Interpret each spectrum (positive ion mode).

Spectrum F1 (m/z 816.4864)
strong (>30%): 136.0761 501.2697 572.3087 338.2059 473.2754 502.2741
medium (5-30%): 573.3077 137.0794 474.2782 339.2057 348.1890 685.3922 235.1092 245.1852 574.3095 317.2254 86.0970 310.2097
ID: Likely formula C41H65N7O10 ([M+H]+, ion C41H66N7O10+). Estimated probability 0.75. Eluted at 5.4 min.

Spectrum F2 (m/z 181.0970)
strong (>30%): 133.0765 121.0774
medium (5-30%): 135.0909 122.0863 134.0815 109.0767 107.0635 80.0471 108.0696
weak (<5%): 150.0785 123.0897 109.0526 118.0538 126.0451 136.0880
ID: Precursor loses CH2O2 to 135.0909. Ion formula probably C9H13N2O2+. This spectrum alone may not be enough to confirm it. Estimated probability 0.78. Eluted at 1.0 min.

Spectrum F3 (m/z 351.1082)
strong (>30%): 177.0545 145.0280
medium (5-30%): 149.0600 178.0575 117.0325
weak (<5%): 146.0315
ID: The ion is C17H19O8+. Likely class: Cinnamic acids and derivatives. Estimated probability 1.00. Eluted at 3.9 min.
Candidates, with the chance of each: 3-O-Feruloylquinic acid, COc1cc(C=CC(=O)OC2CC(O)(C(=O)O)CC(O)C2O)ccc1O as [M+H-H2O]+, p=0.30; 3-Feruloyl-1,5-quinolactone, COc1cc(C=CC(=O)OC2CC3(O)CC(OC3=O)C2O)ccc1O as [M+H]+, p=0.10; 4-Feruloyl-1,5-quinolactone, COc1cc(C=CC(=O)OC2C(O)CC3(O)CC2OC3=O)ccc1O as [M+H]+, p=0.08; 4-Feruloylquinic acid, COc1cc(C=CC(=O)OC2C(O)CC(O)(C(=O)O)CC2O)ccc1O as [M+H-H2O]+, p=0.07; COc1cc(C=CC(=O)OC2CC(C(=O)O)=CC(O)C2O)ccc1O as [M+H]+, p=0.04; other, p=0.41

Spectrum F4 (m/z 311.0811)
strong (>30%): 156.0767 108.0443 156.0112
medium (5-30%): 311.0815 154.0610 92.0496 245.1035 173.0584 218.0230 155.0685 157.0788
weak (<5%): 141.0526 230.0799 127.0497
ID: Fragment formulas: 245.1035 C12H13N4O2+, 156.0767 C6H10N3O2+, 156.0112 C6H6NO2S+, 154.0610 C6H8N3O2+, 108.0443 C6H6NO+, 92.0496 C6H6N+. Likely Sulfadimethoxine, COc1cc(NS(=O)(=O)c2ccc(N)cc2)nc(OC)n1 (C12H14N4O4S, [M+H]+). Likely class: Benzene and substituted derivatives. Estimated probability 0.79. Eluted at 4.3 min.
Candidates for C12H14N4O4S [M+H]+, with the chance of each: Sulfadimethoxine, COc1cc(NS(=O)(=O)c2ccc(N)cc2)nc(OC)n1, p=0.79; sulphamoprine, COc1cc(OC)nc(NS(=O)(=O)c2ccc(N)cc2)n1, p=0.09; Sulfadoxine, COc1ncnc(NS(=O)(=O)c2ccc(N)cc2)c1OC, p=0.05; other, p=0.07

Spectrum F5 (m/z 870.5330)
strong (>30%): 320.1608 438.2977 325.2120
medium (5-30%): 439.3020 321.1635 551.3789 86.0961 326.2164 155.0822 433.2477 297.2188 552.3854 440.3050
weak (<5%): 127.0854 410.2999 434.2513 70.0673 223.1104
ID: Ion formula probably C45H72N7O10+. Estimated probability 0.64. Eluted at 6.7 min.

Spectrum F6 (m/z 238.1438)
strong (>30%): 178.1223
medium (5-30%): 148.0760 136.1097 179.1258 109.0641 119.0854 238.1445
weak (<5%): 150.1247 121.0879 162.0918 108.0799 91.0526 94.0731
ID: Precursor loses C2H4O2 to 178.1223. Likely formula C13H19NO3 ([M+H]+, ion C13H20NO3+). Estimated probability 0.89. Eluted at 5.4 min.

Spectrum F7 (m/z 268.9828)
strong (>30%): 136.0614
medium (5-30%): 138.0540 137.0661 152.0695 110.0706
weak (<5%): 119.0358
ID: No confident match or formula. Eluted at 0.2 min.

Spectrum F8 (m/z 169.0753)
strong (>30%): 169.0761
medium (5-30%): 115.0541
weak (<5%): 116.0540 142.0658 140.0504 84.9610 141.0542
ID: Likely formula C11H8N2 ([M+H]+, ion C11H9N2+). Likely class: Indoles and derivatives. A better scan would help confirm this. Estimated probability 0.90. Eluted at 3.0 min.
Candidates for C11H8N2 [M+H]+, with the chance of each: Norharman, c1ccc2c(c1)[nH]c1cnccc12, p=0.29; Carboline, c1ccc2c(c1)[nH]c1ncccc12, p=0.11; 5-Carboline, c1ccc2c(c1)[nH]c1ccncc12, p=0.04; other, p=0.56

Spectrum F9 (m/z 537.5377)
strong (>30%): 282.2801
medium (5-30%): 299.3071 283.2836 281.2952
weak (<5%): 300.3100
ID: Ion formula probably C34H69N2O2+. A better scan would help confirm this. Eluted at 12.0 min.

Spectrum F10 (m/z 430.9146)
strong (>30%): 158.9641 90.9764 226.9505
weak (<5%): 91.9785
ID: Reads as salt cluster ion (C6H6O12Na7+). Estimated probability 0.84. Eluted at 13.2 min.

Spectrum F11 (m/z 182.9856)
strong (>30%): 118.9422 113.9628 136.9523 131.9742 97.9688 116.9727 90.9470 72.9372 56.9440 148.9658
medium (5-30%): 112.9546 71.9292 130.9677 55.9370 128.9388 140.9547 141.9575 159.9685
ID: Likely inorganic or metal-containing ion. Estimated probability 0.80. Eluted at 13.3 min.

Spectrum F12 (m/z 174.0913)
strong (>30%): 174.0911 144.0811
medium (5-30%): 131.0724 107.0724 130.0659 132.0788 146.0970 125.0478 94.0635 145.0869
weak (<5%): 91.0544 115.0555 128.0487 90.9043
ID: Precursor loses CO to 146.0970, CH2O to 144.0811. The ion is C11H12NO+. A better scan would help confirm this. Estimated probability 0.91. Eluted at 0.6 min.

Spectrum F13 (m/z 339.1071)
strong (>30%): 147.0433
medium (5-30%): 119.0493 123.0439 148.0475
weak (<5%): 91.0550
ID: Peaks explained: 147.0433 C9H7O2+, 119.0493 C8H7O+. [M+H]+ of C16H18O8; best candidate, uncertain: O=C(C=Cc1ccc(O)cc1)OC1CC(O)(C(=O)O)CC(O)C1O. Estimated probability 0.51. Eluted at 3.1 min.
Candidates for C16H18O8 [M+H]+, with the chance of each: O=C(C=Cc1ccc(O)cc1)OC1CC(O)(C(=O)O)CC(O)C1O, p=0.51; 4-P-Coumaroylquinic acid, O=C(C=Cc1ccc(O)cc1)OC1C(O)CC(O)(C(=O)O)CC1O, p=0.12; other, p=0.37

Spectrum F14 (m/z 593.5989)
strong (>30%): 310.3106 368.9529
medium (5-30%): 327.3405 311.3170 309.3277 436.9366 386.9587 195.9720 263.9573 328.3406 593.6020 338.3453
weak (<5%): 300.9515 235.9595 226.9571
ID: [M+H]+ of C38H76N2O2; probably CCCCCCCCCCCCCCCCCC(=O)NCCNC(=O)CCCCCCCCCCCCCCCCC or a near isomer. Likely class: Fatty Acyls. Estimated probability 0.74. Eluted at 11.9 min.
Candidates for C38H76N2O2 [M+H]+, with the chance of each: CCCCCCCCCCCCCCCCCC(=O)NCCNC(=O)CCCCCCCCCCCCCCCCC, p=0.74; other, p=0.26

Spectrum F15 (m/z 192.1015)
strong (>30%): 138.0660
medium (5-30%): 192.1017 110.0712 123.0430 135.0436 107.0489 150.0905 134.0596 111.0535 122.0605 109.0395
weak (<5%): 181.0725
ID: The ion is C11H14NO2+. A better scan would help confirm this. Eluted at 2.7 min.

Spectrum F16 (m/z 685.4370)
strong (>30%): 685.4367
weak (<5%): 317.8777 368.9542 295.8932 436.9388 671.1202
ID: The ion is C42H63NaO4P+. Another ion of the same compound would help confirm this. Eluted at 11.7 min.

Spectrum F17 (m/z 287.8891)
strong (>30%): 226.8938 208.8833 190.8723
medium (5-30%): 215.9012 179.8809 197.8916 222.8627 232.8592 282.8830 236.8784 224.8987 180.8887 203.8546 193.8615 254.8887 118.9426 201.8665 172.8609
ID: Likely inorganic or metal-containing ion. Estimated probability 0.80. Eluted at 13.3 min.

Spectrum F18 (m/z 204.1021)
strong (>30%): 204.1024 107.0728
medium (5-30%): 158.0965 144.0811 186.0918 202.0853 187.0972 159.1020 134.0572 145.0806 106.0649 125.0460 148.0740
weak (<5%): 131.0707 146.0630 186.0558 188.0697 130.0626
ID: Precursor loses H2O to 186.0918, CH2O2 to 158.0965, C2H4O2 to 144.0811. The ion is C12H14NO2+. A better scan would help confirm this. Estimated probability 0.95. Eluted at 0.4 min.

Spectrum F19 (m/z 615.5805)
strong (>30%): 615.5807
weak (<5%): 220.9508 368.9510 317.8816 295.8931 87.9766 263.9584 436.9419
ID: The ion is C38H76N2NaO2+. Another ion of the same compound would help confirm this. Eluted at 11.9 min.

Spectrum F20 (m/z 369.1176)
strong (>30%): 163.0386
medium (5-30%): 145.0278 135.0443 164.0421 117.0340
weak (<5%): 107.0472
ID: Likely formula C17H20O9 ([M+H]+, ion C17H21O9+). Likely class: Cinnamic acids and derivatives. Estimated probability 0.99. Eluted at 3.0 min.
Candidates for C17H20O9 [M+H]+, with the chance of each: Methyl chlorogenate, COC(=O)C1(O)CC(O)C(O)C(OC(=O)C=Cc2ccc(O)c(O)c2)C1, p=0.30; Methyl-4-O-caffeoylquinate, COC(=O)C1(O)CC(O)C(OC(=O)C=Cc2ccc(O)c(O)c2)C(O)C1, p=0.11; 3-O-caffeoyl-1-methylquinic acid, COC1(C(=O)O)CC(O)C(O)C(OC(=O)C=Cc2ccc(O)c(O)c2)C1, p=0.07; COC1(C(=O)O)CC(O)C(OC(=O)C=Cc2ccc(O)c(O)c2)C(O)C1, p=0.03; COC1(C(=O)O)CCC(OC(=O)C=Cc2ccc(O)c(O)c2)C(O)C1O, p=0.03; other, p=0.46

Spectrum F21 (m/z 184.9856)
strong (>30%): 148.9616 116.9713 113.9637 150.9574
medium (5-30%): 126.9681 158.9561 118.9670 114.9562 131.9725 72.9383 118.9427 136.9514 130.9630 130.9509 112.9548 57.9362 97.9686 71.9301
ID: Likely inorganic or metal-containing ion. Estimated probability 0.80. Eluted at 13.2 min.

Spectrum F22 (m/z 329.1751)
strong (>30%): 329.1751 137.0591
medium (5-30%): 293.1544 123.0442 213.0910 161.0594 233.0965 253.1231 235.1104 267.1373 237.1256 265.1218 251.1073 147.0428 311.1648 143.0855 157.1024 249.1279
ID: Precursor loses H2O to 311.1648, 2 H2O to 293.1544. Assigned ions: 213.0910 C14H13O2+, 137.0591 C8H9O2+, 123.0442 C7H7O2+. Likely formula C20H24O4 ([M+H]+, ion C20H25O4+). Estimated probability 0.83. Eluted at 4.8 min.

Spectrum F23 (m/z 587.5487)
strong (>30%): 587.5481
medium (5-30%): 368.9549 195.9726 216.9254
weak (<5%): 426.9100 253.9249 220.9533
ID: Likely inorganic or metal-containing ion. Estimated probability 0.80. Eluted at 13.1 min.

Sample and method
Species: Coffea arabica
Acquired on: maXis
Study design: Coffee products (ground, whole-bean and brewed) were profiled by untargeted LC-MS/MS as part of a food metabolomics class project. The design compares solid coffee extracts with brewed liquid coffee extracts across commercial products.
Material: solid coffee (ground or whole beans)
Coffee form: ground
Extract: ethanol-water (19:1)
Method: C18 reverse phase UHPLC, maXis Impact HD, ESI positive
Latitude and longitude as deposited: 32.87 N, 117.23 W
Dataset: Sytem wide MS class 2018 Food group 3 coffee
